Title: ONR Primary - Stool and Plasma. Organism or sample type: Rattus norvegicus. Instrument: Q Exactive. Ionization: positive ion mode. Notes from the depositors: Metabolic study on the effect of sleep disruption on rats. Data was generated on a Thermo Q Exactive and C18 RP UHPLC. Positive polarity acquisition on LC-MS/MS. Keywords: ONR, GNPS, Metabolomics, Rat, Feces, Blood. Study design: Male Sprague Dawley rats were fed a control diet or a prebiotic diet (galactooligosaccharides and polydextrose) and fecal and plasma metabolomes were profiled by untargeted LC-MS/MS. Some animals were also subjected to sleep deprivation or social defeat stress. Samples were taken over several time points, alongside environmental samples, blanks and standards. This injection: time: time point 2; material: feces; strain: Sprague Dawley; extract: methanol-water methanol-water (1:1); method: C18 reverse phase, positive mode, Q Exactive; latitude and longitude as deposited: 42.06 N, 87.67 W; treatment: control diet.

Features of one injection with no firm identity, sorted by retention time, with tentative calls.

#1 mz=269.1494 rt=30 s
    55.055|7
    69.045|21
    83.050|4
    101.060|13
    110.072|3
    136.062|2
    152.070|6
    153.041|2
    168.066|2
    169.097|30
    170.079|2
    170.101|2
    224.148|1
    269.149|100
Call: Ion formula probably C13H21N2O4+.
Peaks:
  269.149: C13H21N2O4+ (precursor)
  169.097: C8H13N2O2+ (C5H8O2 lost)
  168.066: C8H10NO3+ (C5H11NO lost)
  152.070: C8H10NO2+ (C5H11NO2 lost)
  101.060: C5H9O2+ (C8H12N2O2 lost)
  83.050: C5H7O+ (C8H14N2O3 lost)
  69.045: C3H5N2+
  55.055: C4H7+
Chance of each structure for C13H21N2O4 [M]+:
  O=C(O)CCCCn1cc[n+](CCCCC(=O)O)c1 (in silico), p=0.17
  not listed, p=0.83

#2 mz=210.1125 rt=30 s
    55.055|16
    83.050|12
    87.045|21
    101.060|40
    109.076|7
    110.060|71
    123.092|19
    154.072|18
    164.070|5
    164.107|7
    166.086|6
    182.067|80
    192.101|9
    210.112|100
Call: Likely formula C11H15NO3 ([M+H]+, ion C11H16NO3+).
Peaks:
  210.112: C11H16NO3+ (precursor)
  192.101: C11H14NO2+ (H2O lost)
  166.086: C9H12NO2+ (C2H4O lost)
  164.107: C10H14NO+ (CH2O2 lost)
  164.070: C9H10NO2+ (C2H6O lost)
  110.060: C6H8NO+ (C5H8O2 lost)
  101.060: C5H9O2+ (C6H7NO lost)
  87.045: C4H7O2+ (C7H9NO lost)
  83.050: C5H7O+ (C6H9NO2 lost)
  55.055: C4H7+ (C7H9NO3 lost)

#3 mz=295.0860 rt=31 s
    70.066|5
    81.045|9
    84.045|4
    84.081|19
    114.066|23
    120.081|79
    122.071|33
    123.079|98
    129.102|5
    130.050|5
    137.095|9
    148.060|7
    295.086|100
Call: Likely formula C12H14N4O3S ([M+H]+, ion C12H15N4O3S+).
Peaks:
  295.086: C12H15N4O3S+ (precursor)
  130.050: C5H8NO3+ (C7H7N3S lost)
  123.079: C6H9N3+•
  122.071: C6H8N3+ (C6H7NO3S lost)
  120.081: C8H10N+ (C4H5N3O3S lost)
  114.066: C4H8N3O+ (C8H7NO2S lost)
  84.081: C5H10N+
  84.045: C4H6NO+
  81.045: C4H5N2+
  70.066: C4H8N+
Chance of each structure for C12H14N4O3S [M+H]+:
  Cc1ncc(Cn2c(C)c(CC(=O)O)sc2=O)c(N)n1 (in silico), p=0.13
  not listed, p=0.87

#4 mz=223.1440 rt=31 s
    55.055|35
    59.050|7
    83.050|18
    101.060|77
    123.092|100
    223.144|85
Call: Ion formula probably C12H19N2O2+.
Peaks:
  223.144: C12H19N2O2+ (precursor)
  123.092: C7H11N2+ (C5H8O2 lost)
  101.060: C5H9O2+ (C7H10N2 lost)
  83.050: C5H7O+ (C7H12N2O lost)
  59.050: C3H7O+ (C9H12N2O lost)
  55.055: C4H7+ (C8H12N2O2 lost)

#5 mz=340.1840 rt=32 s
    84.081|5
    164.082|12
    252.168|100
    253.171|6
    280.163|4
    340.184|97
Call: Likely formula C14H27N3O5 ([M+Na]+, ion C14H27N3NaO5+). This ion alone may not settle the call.
Peaks:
  340.184: C14H27N3NaO5+ (precursor)
  280.163: C12H23N3NaO3+ (C2H4O2 lost)
  252.168: C11H23N3NaO2+ (C3H4O3 lost)
  164.082: C8H10N3O+ (C6H17NaO4 lost)
  84.081: C5H10N+

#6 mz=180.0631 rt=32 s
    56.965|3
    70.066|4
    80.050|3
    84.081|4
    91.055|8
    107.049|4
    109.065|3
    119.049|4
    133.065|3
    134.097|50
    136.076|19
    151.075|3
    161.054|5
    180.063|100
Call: The ion is C7H11NNaO3+. This ion alone may not settle the call.

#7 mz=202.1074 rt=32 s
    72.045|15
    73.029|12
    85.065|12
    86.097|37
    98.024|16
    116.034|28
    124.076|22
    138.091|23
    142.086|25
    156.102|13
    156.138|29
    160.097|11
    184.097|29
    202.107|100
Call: [M+H-H2O]+ of C9H17NO5, probably pantothenic acid, CC(C)(CO)C(O)C(=O)NCCC(=O)O.
Peaks:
  202.107: C9H16NO4+ (precursor)
  184.097: C9H14NO3+ (H2O lost)
  160.097: C7H14NO3+ (C2H2O lost)
  156.102: C8H14NO2+ (CH2O2 lost)
  142.086: C7H12NO2+ (C2H4O2 lost)
  138.091: C8H12NO+ (CH2O2 + H2O lost)
  124.076: C7H10NO+ (C2H6O3 lost)
  116.034: C4H6NO3+ (piece *C(=O)NCCC(=O)O)
  98.024: C4H4NO2+ (C5H12O2 lost)
  86.097: C5H12N+ (C4H4O4 lost)
  85.065: C5H9O+ (C4H7NO3 lost)
  73.029: C3H5O2+ (C6H11NO2 lost)
  72.045: C3H6NO+ (C6H10O3 lost)
Chance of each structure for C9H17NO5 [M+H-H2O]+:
  pantothenic acid, CC(C)(CO)C(O)C(=O)NCCC(=O)O, p=0.83
  not listed, p=0.17

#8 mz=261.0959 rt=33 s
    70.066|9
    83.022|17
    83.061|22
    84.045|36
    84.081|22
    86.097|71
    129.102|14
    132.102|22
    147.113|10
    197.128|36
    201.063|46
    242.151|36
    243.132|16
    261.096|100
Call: Small ions: 129.102 C6H13N2O+, 86.097 C5H12N+, 84.081 C5H10N+, 84.045 C4H6NO+, 70.066 C4H8N+.

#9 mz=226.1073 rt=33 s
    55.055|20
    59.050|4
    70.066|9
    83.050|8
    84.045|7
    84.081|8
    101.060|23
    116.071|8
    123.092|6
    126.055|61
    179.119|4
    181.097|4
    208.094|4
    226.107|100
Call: Likely formula C11H15NO4 ([M+H]+, ion C11H16NO4+).
Peaks:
  226.107: C11H16NO4+ (precursor)
  126.055: C6H8NO2+ (C5H8O2 lost)
  116.071: C5H10NO2+ (C6H6O2 lost)
  101.060: C5H9O2+ (C6H7NO2 lost)
  84.081: C5H10N+ (C6H6O4 lost)
  84.045: C4H6NO+ (C7H10O3 lost)
  83.050: C5H7O+ (C6H9NO3 lost)
  70.066: C4H8N+ (C7H8O4 lost)
  59.050: C3H7O+ (C8H9NO3 lost)
  55.055: C4H7+ (C7H9NO4 lost)
Chance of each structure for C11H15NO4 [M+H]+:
  5-(3-hydroxy-2-methyl-4-oxo-1-pyridinyl)pentanoic acid, Cc1c(O)c(=O)ccn1CCCCC(=O)O, p=0.09
  Cc1cc(O)cc(=O)n1CCCCC(=O)O (in silico), p=0.05
  not listed, p=0.86

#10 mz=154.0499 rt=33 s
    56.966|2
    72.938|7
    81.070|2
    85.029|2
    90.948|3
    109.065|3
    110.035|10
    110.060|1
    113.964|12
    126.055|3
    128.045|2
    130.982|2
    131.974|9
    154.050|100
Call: Ion formula probably C7H8NO3+. This scan alone may not settle the call.

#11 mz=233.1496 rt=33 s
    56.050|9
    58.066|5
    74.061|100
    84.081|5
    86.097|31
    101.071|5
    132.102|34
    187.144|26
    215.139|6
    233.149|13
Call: Likely formula C10H20N2O4 ([M+H]+, ion C10H21N2O4+).
Peaks:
  233.149: C10H21N2O4+ (precursor)
  215.139: C10H19N2O3+ (H2O lost)
  187.144: C9H19N2O2+ (CH2O2 lost)
  132.102: C6H14NO2+ (C4H7NO2 lost)
  101.071: C4H9N2O+ (C6H12O3 lost)
  86.097: C5H12N+ (C5H9NO4 lost)
  84.081: C5H10N+ (C5H11NO4 lost)
  74.061: C3H8NO+ (C7H13NO3 lost)
  58.066: C3H8N+ (C7H13NO4 lost)
  56.050: C3H6N+ (C7H15NO4 lost)
Chance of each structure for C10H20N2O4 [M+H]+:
  Threonylleucine, CC(C)CC(NC(=O)C(N)C(C)O)C(=O)O, p=0.30
  Thr-Ile, CCC(C)C(NC(=O)C(N)C(C)O)C(=O)O, p=0.10
  not listed, p=0.60

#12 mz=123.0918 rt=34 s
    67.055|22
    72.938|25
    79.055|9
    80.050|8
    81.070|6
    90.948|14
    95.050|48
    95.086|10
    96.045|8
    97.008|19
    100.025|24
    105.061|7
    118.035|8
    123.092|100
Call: Ion formula probably C7H11N2+. May be an in-source fragment.

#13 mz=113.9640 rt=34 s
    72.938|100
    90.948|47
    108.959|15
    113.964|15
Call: Probably not a sample metabolite as such: iron adduct ion, FeC2H4NO+.

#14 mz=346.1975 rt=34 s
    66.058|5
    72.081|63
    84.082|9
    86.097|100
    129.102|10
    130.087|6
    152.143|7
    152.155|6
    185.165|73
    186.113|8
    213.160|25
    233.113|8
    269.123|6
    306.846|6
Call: [M+H]+ of C15H27N3O6; a weak lead is Leu-Asp-Val, CC(C)CC(N)C(=O)NC(CC(=O)O)C(=O)NC(C(=O)O)C(C)C or something close to it.
Peaks:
  233.113: C9H17N2O5+ (C6H11NO lost)
  213.160: C11H21N2O2+ (C4H7NO4 lost)
  186.113: C9H16NO3+ (C6H12N2O3 lost)
  185.165: C10H21N2O+ (C5H7NO5 lost)
  152.143: C10H18N+ (C5H10N2O6 lost)
  130.087: C6H12NO2+
  129.102: C6H13N2O+
  86.097: C5H12N+
  84.082: C5H10N+
  72.081: C4H10N+

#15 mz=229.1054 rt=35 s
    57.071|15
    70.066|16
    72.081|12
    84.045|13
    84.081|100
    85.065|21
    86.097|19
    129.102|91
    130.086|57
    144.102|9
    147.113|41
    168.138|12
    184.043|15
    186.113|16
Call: Ion formula probably C10H14N4NaO+. This ion alone may not settle the call.
Peaks:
  129.102: C6H13N2O+ (C4HN2Na lost)
  86.097: C5H12N+ (C5H2N3NaO lost)
  85.065: C5H9O+ (C5H5N4Na lost)
  84.081: C5H10N+ (C5H4N3NaO lost)
  84.045: C4H6NO+ (C6H8N3Na lost)
  72.081: C4H10N+ (C6H4N3NaO lost)
  70.066: C4H8N+ (C6H6N3NaO lost)
  57.071: C4H9+ (C6H5N4NaO lost)

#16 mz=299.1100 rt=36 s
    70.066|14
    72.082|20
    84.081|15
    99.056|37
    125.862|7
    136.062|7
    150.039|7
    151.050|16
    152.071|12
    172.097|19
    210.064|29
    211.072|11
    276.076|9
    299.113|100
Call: Small ions: 152.071 C8H10NO2+, 136.062 C5H6N5+, 99.056 C4H7N2O+, 84.081 C5H10N+, 70.066 C4H8N+.

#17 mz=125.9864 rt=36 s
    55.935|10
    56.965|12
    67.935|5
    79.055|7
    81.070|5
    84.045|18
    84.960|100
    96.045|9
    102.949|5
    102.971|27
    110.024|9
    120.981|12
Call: Probably not a sample metabolite as such: calcium adduct ion, CaC3H4NO2+.

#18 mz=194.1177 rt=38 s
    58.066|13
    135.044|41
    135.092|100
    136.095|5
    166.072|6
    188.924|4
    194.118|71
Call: Ion formula probably C11H16NO2+.

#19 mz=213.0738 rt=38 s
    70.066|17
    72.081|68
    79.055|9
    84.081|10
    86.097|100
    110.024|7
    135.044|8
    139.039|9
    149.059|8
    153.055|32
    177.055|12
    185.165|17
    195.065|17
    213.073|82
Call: Mass differences fit H2O to 195.065. Small ions: 139.039 C7H7O3+.

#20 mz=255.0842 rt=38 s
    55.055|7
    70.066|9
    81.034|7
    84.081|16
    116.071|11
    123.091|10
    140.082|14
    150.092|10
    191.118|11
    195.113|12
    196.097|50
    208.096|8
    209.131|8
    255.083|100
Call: Small ions: 150.092 C9H12NO+, 140.082 C6H10N3O+, 123.091 C7H11N2+, 116.071 C5H10NO2+, 70.066 C4H8N+.

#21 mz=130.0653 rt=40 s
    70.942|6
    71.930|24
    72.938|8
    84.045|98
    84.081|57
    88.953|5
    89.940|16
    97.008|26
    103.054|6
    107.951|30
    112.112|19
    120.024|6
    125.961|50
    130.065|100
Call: Ion formula probably C9H8N+. May be an in-source fragment. Much of the strong signal is not assigned to this ion.

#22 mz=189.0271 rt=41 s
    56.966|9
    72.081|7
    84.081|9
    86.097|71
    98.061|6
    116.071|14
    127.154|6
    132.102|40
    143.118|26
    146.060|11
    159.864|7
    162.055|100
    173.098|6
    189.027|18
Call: The ion is C7H6N2NaO3+. This ion alone may not settle the call. Much of the strong signal is not assigned to this ion.

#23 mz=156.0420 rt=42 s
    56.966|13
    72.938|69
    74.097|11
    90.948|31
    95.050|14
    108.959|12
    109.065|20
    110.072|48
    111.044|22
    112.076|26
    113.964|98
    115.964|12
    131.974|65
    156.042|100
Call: Small ions: 111.044 C6H7O2+, 95.050 C6H7O+.

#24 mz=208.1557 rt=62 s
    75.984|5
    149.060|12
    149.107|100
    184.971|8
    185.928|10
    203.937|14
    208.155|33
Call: Likely formula C10H17N5 ([M+H]+, ion C10H18N5+). This scan alone may not settle the call.
Peaks:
  208.155: C10H18N5+ (precursor)
  149.107: C9H13N2+ (CH5N3 lost)

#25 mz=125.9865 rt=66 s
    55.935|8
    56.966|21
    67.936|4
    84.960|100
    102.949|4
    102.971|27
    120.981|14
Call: Probably not a sample metabolite as such: calcium adduct ion, CaC3H4NO2+.

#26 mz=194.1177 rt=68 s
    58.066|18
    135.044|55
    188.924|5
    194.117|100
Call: Likely formula C11H16NO2 ([M]+, ion C11H16NO2+).
Peaks:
  194.117: C11H16NO2+ (precursor)
  135.044: C8H7O2+ (C3H9N lost)
  58.066: C3H8N+ (C8H8O2 lost)
Chance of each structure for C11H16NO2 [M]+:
  (4-carboxyphenyl)methyl-trimethylazanium, C[N+](C)(C)Cc1ccc(C(=O)O)cc1, p=0.48
  (3-carboxyphenyl)methyl-trimethylazanium, C[N+](C)(C)Cc1cccc(C(=O)O)c1, p=0.03
  not listed, p=0.49

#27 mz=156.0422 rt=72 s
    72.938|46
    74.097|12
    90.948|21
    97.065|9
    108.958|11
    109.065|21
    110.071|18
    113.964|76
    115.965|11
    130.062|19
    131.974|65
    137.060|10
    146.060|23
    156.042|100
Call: Unknown.

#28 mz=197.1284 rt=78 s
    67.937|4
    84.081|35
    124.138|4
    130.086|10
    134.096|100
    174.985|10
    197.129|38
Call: [M+H]+ of C10H16N2O2, probably alpha-Amino-1H-pyrrole-1-hexanoic acid, NC(CCCCn1cccc1)C(=O)O.
Peaks:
  197.129: C10H17N2O2+ (precursor)
  134.096: C9H12N+ (CH5NO2 lost)
  130.086: C6H12NO2+ (piece *CCCCC(N)C(=O)O)
  84.081: C5H10N+ (C5H7NO2 lost)
Chance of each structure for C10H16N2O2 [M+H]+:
  alpha-Amino-1H-pyrrole-1-hexanoic acid, NC(CCCCn1cccc1)C(=O)O, p=0.72
  not listed, p=0.28

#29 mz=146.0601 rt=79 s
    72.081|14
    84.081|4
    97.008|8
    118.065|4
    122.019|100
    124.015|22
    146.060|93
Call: The ion is C9H8NO+. Much of the strong signal is not assigned to this ion.
